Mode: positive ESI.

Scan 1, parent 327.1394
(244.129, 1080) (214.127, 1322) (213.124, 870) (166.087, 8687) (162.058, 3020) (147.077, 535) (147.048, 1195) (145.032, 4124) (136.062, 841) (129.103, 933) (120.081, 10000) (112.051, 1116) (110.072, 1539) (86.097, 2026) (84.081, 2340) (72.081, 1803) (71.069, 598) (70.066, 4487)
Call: Fragments with one fitting formula: 166.087 C9H12NO2+, 147.077 C5H11N2O3+, 136.062 C5H6N5+, 129.103 C6H13N2O+, 120.081 C8H10N+, 112.051 C4H6N3O+, 110.072 C5H8N3+, 86.097 C5H12N+, 84.081 C5H10N+, 72.081 C4H10N+, 70.066 C4H8N+. Often a marker: 120.081 (phenylalanine immonium), 110.072 (histidine immonium), 86.097 (leucine or isoleucine immonium); isomers are possible. It comes off at 89 s.

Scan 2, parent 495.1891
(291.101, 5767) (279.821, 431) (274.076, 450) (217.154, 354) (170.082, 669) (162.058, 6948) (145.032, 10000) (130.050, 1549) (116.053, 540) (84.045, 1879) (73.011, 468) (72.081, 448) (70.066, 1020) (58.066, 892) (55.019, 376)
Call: Fragments with one fitting formula: 170.082 C8H12NO3+, 130.050 C5H8NO3+, 84.045 C4H6NO+, 70.066 C4H8N+, 58.066 C3H8N+. Often a marker: 84.045 (glutamate or glutamine fragment); isomers are possible. It comes off at 155 s.

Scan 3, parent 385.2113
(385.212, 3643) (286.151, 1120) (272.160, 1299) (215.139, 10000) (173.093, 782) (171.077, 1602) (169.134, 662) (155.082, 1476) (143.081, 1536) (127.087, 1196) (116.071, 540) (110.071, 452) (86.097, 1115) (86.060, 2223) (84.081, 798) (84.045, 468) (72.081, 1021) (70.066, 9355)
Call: Fragments with one fitting formula: 173.093 C7H13N2O3+, 171.077 C7H11N2O3+, 169.134 C9H17N2O+, 155.082 C7H11N2O2+, 143.081 C6H11N2O2+, 127.087 C6H11N2O+, 116.071 C5H10NO2+, 86.097 C5H12N+, 86.060 C4H8NO+, 84.081 C5H10N+, 72.081 C4H10N+, 70.066 C4H8N+. Often a marker: 70.066 (proline immonium); isomers are possible. Candidate ion formulas, none certain: C22H29N2O4+ 0.49. It comes off at 96 s.

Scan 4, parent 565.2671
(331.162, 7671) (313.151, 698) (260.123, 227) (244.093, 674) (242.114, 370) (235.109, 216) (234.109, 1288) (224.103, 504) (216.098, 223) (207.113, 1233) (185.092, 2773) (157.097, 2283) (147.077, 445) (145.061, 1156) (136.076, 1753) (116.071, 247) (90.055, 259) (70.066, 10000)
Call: Fragments with one fitting formula: 157.097 C7H13N2O2+, 145.061 C5H9N2O3+, 136.076 C8H10NO+, 70.066 C4H8N+. Often a marker: 136.076 (tyrosine immonium), 70.066 (proline immonium); isomers are possible. It comes off at 114 s.

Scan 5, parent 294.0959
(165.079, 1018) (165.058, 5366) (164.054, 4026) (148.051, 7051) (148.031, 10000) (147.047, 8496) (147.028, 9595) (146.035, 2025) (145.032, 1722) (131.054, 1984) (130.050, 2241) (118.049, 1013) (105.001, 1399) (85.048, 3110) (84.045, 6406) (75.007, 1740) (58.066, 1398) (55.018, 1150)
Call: Fragments with one fitting formula: 130.050 C5H8NO3+, 84.045 C4H6NO+, 58.066 C3H8N+, 55.018 C3H3O+. Often a marker: 84.045 (glutamate or glutamine fragment); isomers are possible. It comes off at 179 s.

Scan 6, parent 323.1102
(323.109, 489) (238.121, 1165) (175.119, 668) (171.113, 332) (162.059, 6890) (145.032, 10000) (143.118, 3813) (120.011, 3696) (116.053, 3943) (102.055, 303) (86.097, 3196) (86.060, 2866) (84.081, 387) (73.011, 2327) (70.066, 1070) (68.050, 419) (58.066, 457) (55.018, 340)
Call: The ion at 162.059 would be the monomer if this is a proton-bound dimer. Fragments with one fitting formula: 143.118 C7H15N2O+, 86.097 C5H12N+, 86.060 C4H8NO+, 70.066 C4H8N+. Often a marker: 86.097 (leucine or isoleucine immonium); isomers are possible. Candidate ion formulas, none certain: C12H23N2O4S2+ 0.13. It comes off at 87 s.

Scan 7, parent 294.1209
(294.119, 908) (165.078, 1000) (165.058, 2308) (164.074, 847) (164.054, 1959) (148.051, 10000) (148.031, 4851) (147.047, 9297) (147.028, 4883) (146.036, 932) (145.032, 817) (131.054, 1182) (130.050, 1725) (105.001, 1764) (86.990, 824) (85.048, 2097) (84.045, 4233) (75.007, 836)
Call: Fragments with one fitting formula: 130.050 C5H8NO3+, 84.045 C4H6NO+. Often a marker: 84.045 (glutamate or glutamine fragment); isomers are possible. It comes off at 170 s.

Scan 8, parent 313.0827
(313.083, 6538)[C11H18N2NaO5S+ precursor] (296.056, 386) (295.073, 2466)[C11H16N2NaO4S+ loss of H2O] (268.062, 717)[C10H15NNaO4S+ loss of CH3NO] (221.054, 583)[C8H10N2NaO4+ loss of C3H8OS] (202.984, 272) (184.040, 10000)[C6H11NNaO2S+] (177.064, 403)[C7H10N2NaO2+] (170.042, 351) (167.014, 5151)[C6H8NaO2S+] (152.032, 7847)[C5H7NNaO3+] (151.048, 279) (139.019, 818) (86.097, 607)[C5H12N+] (84.081, 330) (72.081, 273) (70.066, 699)[C4H8N+]
Call: Likely Glutamyl-S-allylcysteine, C=CCSCC(NC(=O)CCC(N)C(=O)O)C(=O)O (C11H18N2O5S, [M+Na]+). (p = 0.85). It comes off at 175 s.
Ranked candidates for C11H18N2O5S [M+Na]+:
  Glutamyl-S-allylcysteine, C=CCSCC(NC(=O)CCC(N)C(=O)O)C(=O)O 85%
  not listed 15%

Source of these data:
Species: Bacteroides thetaiotaomicron
MS platform: Q Exactive
Extract: C18 SPE, methanol-water (1:1)
Treatment: Onions extract
Medium: PSB
Strain: VPI-5482
Method: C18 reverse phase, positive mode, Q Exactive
Time: 0 h
Dataset: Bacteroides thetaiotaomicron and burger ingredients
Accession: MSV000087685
